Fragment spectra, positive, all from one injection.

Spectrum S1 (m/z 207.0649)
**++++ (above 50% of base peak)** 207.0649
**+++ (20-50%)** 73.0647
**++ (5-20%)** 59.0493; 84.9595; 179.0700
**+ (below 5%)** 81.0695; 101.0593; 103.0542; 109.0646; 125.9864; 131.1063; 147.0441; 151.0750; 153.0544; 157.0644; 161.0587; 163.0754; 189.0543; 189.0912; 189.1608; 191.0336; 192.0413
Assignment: C11H11O4+; most likely C11H10O4 as [M+H]+. No structure assigned. Observed at 3.6 min.

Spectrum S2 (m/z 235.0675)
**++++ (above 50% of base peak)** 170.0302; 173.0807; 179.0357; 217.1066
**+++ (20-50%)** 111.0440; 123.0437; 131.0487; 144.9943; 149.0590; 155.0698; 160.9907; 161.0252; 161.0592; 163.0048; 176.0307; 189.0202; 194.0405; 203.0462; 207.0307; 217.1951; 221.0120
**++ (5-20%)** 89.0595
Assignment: Small ions: 89.0595 C4H9O2+. Possible markers: 89.0595 (polyethylene glycol unit). No formula scored well. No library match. Observed at 3.6 min.

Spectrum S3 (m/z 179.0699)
**++++ (above 50% of base peak)** 119.0489 [C8H7O+ loss of C2H4O2]; 147.0437 [C9H7O2+ loss of CH4O]
**+++ (20-50%)** 75.0260; 105.0334 [C7H5O+ loss of C3H6O2]; 118.0319; 119.0853; 150.0265; 161.0957; 179.0708 [precursor]
**++ (5-20%)** 59.0492 [C3H7O+ loss of C7H4O2]; 73.0283 [C3H5O2+ loss of C7H6O]; 84.9595; 89.0594; 91.0541 [C7H7+ loss of C3H4O3]; 99.9687; 113.9636; 121.0645 [C8H9O+ loss of C2H2O2]; 133.0643 [C9H9O+ loss of CH2O2]; 136.0422; 137.9641; 141.9590; 161.0591 [C10H9O2+ loss of H2O]
Assignment: C10H11O3+; most likely C10H10O3 as [M+H]+. No structure assigned. Observed at 3.6 min.

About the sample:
Organisms in the study include: Bacteria, Fungi
Mass spectrometer: Q Exactive Plus
Sample metadata: method: reverse phase LC-MS/MS, Q Exactive Plus; material: wood shavings extract; extract: 50% methanol soak
Title: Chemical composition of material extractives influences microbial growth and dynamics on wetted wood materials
Keywords: metabolomics, built environment, wood
